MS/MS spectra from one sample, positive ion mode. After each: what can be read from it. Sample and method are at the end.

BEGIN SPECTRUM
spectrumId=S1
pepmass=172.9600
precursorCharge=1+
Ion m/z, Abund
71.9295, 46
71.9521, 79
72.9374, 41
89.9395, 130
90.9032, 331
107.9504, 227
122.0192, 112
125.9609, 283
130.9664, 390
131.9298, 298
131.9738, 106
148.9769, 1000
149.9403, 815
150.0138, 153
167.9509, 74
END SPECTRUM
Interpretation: Reads as inorganic or metal-containing ion. Elutes at 2.8 min.

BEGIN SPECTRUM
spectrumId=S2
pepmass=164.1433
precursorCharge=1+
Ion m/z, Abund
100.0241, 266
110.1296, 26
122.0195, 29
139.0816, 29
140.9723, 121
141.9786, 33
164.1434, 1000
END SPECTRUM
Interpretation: Best ion formula, uncertain: C11H18N+. Elutes at 3.3 min.

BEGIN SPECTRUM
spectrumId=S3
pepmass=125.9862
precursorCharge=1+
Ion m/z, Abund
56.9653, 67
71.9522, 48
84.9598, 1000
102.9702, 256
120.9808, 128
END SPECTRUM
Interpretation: Reads as calcium adduct ion (CaC3H4NO2+). Elutes at 3.1 min.

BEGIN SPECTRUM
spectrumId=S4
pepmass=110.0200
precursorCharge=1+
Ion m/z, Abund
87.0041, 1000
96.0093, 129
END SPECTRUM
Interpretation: Reads as magnesium adduct ion (MgC2H4N3O+). A better scan would help confirm this. Elutes at 2.8 min.

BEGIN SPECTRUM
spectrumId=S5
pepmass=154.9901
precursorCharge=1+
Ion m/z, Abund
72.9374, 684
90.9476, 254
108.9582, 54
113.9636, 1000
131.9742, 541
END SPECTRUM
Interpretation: Reads as inorganic or metal-containing ion. Elutes at 3.2 min.

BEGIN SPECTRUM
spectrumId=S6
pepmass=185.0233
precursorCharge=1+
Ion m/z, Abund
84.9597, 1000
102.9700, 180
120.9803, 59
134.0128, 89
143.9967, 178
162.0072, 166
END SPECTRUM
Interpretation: Reads as calcium adduct ion (CaC5H9N2O3+). Elutes at 2.9 min.

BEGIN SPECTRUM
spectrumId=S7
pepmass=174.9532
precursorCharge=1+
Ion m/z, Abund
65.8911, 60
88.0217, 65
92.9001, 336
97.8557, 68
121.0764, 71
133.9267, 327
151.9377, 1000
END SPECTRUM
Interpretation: Reads as inorganic or metal-containing ion. Elutes at 2.7 min.

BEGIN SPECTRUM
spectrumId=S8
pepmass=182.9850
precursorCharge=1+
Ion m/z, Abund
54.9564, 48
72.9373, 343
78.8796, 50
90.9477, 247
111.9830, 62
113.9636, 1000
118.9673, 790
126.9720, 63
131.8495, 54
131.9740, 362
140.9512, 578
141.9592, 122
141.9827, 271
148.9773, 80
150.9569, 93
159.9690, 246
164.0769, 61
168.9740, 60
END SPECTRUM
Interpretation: Reads as inorganic or metal-containing ion. Elutes at 3.1 min.

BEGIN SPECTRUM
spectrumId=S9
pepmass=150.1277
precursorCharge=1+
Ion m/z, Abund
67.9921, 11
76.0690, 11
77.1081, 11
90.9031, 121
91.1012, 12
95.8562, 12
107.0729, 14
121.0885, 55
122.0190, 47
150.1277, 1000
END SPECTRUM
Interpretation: Ion formula C10H16N+; adduct and structure open. Elutes at 2.7 min.

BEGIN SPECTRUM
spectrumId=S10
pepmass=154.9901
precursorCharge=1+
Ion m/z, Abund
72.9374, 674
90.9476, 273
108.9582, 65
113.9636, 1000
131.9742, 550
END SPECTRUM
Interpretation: Reads as inorganic or metal-containing ion. Elutes at 2.7 min.

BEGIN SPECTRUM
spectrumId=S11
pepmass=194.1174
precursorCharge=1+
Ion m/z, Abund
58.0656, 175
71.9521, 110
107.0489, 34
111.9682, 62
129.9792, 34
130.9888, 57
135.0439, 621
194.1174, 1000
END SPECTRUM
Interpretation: Likely formula C11H16NO2 ([M]+, ion C11H16NO2+). Elutes at 3.1 min.
Chance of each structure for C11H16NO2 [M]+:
(4-carboxyphenyl)methyl-trimethylazanium, C[N+](C)(C)Cc1ccc(C(=O)O)cc1 (0.48)
(3-carboxyphenyl)methyl-trimethylazanium, C[N+](C)(C)Cc1cccc(C(=O)O)c1 (0.03)
something else (0.49)
Peaks:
194.1174 = precursor
135.0439 = C8H7O2+ loss of C3H9N
107.0489 = C7H7O+ loss of C4H9NO
58.0656 = C3H8N+ loss of C8H8O2

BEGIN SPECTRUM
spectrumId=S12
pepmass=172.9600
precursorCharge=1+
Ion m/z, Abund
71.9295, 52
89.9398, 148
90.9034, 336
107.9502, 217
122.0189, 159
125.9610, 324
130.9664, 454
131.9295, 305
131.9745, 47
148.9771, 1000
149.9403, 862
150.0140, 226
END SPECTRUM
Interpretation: Reads as inorganic or metal-containing ion. Elutes at 3.3 min.

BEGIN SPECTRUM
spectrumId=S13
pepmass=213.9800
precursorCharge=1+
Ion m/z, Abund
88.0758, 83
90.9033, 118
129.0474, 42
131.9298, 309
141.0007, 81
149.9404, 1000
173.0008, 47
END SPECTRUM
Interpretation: Reads as inorganic or metal-containing ion. Elutes at 2.8 min.

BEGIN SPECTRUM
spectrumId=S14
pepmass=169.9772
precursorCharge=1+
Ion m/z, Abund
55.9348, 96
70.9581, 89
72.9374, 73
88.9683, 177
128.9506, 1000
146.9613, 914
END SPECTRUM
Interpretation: Reads as inorganic or metal-containing ion. Elutes at 3.1 min.

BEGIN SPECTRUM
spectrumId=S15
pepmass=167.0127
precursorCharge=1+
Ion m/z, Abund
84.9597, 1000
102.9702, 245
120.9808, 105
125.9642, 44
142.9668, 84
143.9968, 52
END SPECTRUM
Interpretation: Reads as inorganic or metal-containing ion. Elutes at 3.1 min.

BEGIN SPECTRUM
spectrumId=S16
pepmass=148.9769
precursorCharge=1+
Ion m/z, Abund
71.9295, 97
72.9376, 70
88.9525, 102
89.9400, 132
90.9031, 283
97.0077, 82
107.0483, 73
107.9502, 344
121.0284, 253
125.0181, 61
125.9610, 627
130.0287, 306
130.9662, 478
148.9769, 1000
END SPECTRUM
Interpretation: Reads as inorganic or metal-containing ion. Elutes at 2.8 min.

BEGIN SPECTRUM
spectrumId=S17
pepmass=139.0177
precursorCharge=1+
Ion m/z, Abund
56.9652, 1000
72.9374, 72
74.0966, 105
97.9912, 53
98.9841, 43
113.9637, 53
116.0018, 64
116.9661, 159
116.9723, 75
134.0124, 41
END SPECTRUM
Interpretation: Reads as inorganic or metal-containing ion. Elutes at 3.2 min.

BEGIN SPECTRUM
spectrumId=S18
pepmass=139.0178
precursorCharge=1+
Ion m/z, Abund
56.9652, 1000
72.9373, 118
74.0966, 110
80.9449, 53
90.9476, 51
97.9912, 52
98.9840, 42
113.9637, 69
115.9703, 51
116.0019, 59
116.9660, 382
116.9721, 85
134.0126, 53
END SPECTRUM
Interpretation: Reads as inorganic or metal-containing ion. Elutes at 2.7 min.

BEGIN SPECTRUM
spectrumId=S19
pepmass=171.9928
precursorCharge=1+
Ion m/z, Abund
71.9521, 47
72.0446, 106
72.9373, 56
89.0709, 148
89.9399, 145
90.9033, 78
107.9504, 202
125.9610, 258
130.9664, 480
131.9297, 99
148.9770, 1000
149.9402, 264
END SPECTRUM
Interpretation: Reads as inorganic or metal-containing ion. Elutes at 2.7 min.

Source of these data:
MS platform: Q Exactive
Sample: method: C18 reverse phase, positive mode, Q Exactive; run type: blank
Data set: ONR Primary - Rat - plasma
Accession: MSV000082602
